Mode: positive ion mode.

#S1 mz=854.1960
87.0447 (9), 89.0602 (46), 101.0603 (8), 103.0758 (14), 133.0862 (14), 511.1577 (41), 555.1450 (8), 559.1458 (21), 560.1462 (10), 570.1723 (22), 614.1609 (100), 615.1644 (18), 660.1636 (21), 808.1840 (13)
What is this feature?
By mass alone: 133.0862 C6H13O3+, 103.0758 C5H11O2+, 101.0603 C5H9O2+, 89.0602 C4H9O2+, 87.0447 C4H7O2+. Elutes at 3.4 min.

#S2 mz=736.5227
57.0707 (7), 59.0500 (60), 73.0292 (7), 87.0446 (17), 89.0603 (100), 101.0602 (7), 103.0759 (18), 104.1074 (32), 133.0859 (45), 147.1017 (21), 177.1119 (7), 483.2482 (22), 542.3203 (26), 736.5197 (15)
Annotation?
By mass alone: 147.1017 C7H15O3+, 133.0859 C6H13O3+, 104.1074 C5H14NO+, 103.0759 C5H11O2+, 101.0602 C5H9O2+, 89.0603 C4H9O2+, 87.0446 C4H7O2+, 73.0292 C3H5O2+. Elutes at 3.5 min.

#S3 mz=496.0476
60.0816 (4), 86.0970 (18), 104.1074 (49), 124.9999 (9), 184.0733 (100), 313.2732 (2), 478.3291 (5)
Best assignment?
By mass alone: 104.1074 C5H14NO+, 86.0970 C5H12N+. Elutes at 3.7 min.

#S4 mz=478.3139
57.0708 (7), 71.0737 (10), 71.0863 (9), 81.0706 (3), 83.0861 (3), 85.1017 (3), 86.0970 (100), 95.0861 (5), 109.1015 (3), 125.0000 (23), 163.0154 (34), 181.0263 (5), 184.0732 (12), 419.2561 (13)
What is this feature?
By mass alone: 95.0861 C7H11+, 86.0970 C5H12N+, 71.0863 C5H11+. Elutes at 3.9 min.

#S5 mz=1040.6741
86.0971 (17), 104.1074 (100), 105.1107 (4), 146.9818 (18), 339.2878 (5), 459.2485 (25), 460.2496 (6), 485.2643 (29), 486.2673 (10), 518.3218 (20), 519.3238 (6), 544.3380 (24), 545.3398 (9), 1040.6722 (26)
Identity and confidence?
By mass alone: 104.1074 C5H14NO+, 86.0971 C5H12N+. Elutes at 4.1 min.

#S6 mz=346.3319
56.0504 (4, C3H6N+), 57.0708 (3, C4H9+), 58.0658 (6, C3H8N+), 74.0607 (8, C3H8NO+), 88.0764 (17, C4H10NO+), 92.0241 (3), 112.0998 (2), 118.0864 (3, C5H12NO2+), 122.0813 (3, C4H12NO3+), 175.0154 (7), 231.0776 (5), 298.3107 (32, C19H40NO+ (loss of CH4O2)), 302.0193 (2), 346.3314 (100, C20H44NO3+ (precursor))
Annotation?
Tentatively N,N-bis(2-hydroxyethyl)hexadecan-1-amine oxide, CCCCCCCCCCCCCCCC[N+]([O-])(CCO)CCO or a related isomer (C20H43NO3, [M+H]+). Class: Organonitrogen compounds. Elutes at 4.2 min.
Possible structures for C20H43NO3 [M+H]+ (probability): 58% N,N-bis(2-hydroxyethyl)hexadecan-1-amine oxide, CCCCCCCCCCCCCCCC[N+]([O-])(CCO)CCO; 42% something else

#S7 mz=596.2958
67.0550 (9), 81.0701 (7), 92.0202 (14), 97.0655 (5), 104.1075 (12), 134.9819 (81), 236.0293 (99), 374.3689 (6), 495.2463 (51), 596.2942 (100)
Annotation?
By mass alone: 104.1075 C5H14NO+, 97.0655 C6H9O+, 81.0701 C6H9+, 67.0550 C5H7+. Tentative formulas, best first: C28H48NNaO9P+ 0.35. Elutes at 4.2 min.

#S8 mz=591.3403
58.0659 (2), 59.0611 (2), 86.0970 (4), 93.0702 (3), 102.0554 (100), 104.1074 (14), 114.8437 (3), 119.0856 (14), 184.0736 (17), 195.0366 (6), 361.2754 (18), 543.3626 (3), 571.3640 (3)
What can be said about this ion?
By mass alone: 119.0856 C9H11+, 104.1074 C5H14NO+, 102.0554 C4H8NO2+. Elutes at 4.2 min.

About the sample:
Sample origin: Homo sapiens
Mass spectrometer: Q-Exactive MS
Study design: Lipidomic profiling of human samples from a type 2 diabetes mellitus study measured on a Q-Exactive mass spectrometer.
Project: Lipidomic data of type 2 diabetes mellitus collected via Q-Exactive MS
